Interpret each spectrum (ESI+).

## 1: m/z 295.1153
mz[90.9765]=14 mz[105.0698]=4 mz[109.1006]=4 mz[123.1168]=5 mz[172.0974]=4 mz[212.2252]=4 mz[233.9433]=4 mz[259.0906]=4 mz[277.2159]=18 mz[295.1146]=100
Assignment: Small ions: 172.0974 C8H14NO3+, 123.1168 C9H15+, 109.1006 C8H13+, 105.0698 C8H9+. Retention time: 265 s.

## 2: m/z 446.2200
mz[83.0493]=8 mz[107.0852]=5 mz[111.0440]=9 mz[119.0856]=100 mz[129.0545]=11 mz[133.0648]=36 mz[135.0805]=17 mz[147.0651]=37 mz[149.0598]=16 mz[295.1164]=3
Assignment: Candidate ion formulas, none certain: C21H36NO7S+ (93% of fragment height). Assuming C21H36NO7S+: fragment formulas: 149.0598 C9H9O2+, 147.0651 C6H11O4+, 135.0805 C9H11O+, 133.0648 C9H9O+, 129.0545 C6H9O3+, 119.0856 C9H11+, 111.0440 C6H7O2+, 107.0852 C8H11+, 83.0493 C5H7O+. Retention time: 265 s.

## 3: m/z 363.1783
mz[81.0701]=7[C6H9+] mz[90.9768]=25 mz[123.1167]=17[C9H15+] mz[137.0571]=6[C6H10NaO2+] mz[158.9645]=10 mz[202.1074]=8 mz[233.0769]=7 mz[248.1027]=6 mz[249.1095]=100[C12H18NaO4+] mz[363.1780]=56[C18H28NaO6+ precursor]
Assignment: Best ion formula, uncertain: C18H28NaO6+. (p = 0.78). Retention time: 261 s.

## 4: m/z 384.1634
mz[81.0700]=14[C6H9+] mz[123.1168]=29[C9H15+] mz[183.0264]=57[C6H8NaO5+] mz[202.1075]=11[C9H16NO4+] mz[215.0527]=100[C7H12NaO6+] mz[305.1344]=30[C15H22NaO5+ loss of CH5NO3] mz[337.1617]=72 mz[339.1425]=4[C15H24NaO7+ loss of CH3NO] mz[352.1372]=10[C15H23NNaO7+ loss of CH4O] mz[384.1620]=55[C16H27NNaO8+ precursor]
Assignment: C16H27NNaO8+; most likely C16H27NO8 as [M+Na]+. No structure assigned. (p = 0.72). Retention time: 261 s.

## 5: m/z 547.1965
mz[81.0700]=5[C6H9+] mz[84.0811]=5 mz[102.0915]=11 mz[119.0495]=14[C8H7O+] mz[120.0575]=30[C8H8O+•] mz[123.1170]=13[C9H15+] mz[147.0441]=100[C9H7O2+] mz[167.0699]=5[C9H11O3+] mz[202.1074]=13 mz[383.1491]=32[C22H23O6+]
Assignment: Best ion formula, uncertain: C31H31O9+. (p = 0.77). Retention time: 266 s.

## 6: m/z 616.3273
mz[95.0856]=5[C7H11+] mz[117.0910]=14[C6H13O2+] mz[170.1000]=24[C9H16NS+] mz[231.0437]=7 mz[256.1359]=8[C13H22NO2S+] mz[272.1181]=16[C18H14N3+] mz[277.2155]=10[C18H29O2+] mz[366.2456]=10[C21H36NO2S+] mz[469.2732]=100[C24H41N2O5S+] mz[541.2921]=9[C27H45N2O7S+ loss of C2H5NO2]
Assignment: Best ion formula, uncertain: C29H50N3O9S+. A better scan would help confirm this. (p = 0.67). Retention time: 268 s.

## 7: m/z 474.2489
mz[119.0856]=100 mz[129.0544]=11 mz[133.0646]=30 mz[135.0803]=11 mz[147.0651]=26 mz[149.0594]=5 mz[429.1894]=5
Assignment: Candidate ion formulas, none certain: C26H36NO7+ (84% of fragment height). Assuming C26H36NO7+: fragment formulas: 429.1894 C24H29O7+, 149.0594 C9H9O2+, 147.0651 C6H11O4+, 135.0803 C9H11O+, 133.0646 C9H9O+, 129.0544 C6H9O3+, 119.0856 C9H11+. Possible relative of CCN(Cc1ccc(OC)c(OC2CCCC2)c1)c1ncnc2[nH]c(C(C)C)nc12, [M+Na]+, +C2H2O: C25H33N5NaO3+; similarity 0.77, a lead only. Retention time: 263 s.

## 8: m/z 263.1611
mz[81.0698]=7[C6H9+] mz[87.0441]=10[C4H7O2+] mz[94.0113]=6 mz[97.8761]=5 mz[158.0812]=100[C7H12NO3+] mz[170.7997]=6 mz[196.8229]=6 mz[263.1628]=27[C11H23N2O5+ precursor]
Assignment: Best ion formula, uncertain: C11H23N2O5+. A better scan would help confirm this. (p = 0.74). Retention time: 267 s.

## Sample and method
Organism: Zea mays
MS platform: Q-Exactive
Study design: Time-course metabolomics of sprouting corn seeds, roots and sprouts, comparing uninoculated controls with seeds treated with Bacillus subtilis (SRF) and a wild-type Bacillus strain (WT). The design samples four time points across plant tissues.
Preparation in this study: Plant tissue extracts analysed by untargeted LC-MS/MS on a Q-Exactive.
This injection: time: time point T4; material: root; treatment: uninoculated control
Project: Corn Time Laps II
Keywords: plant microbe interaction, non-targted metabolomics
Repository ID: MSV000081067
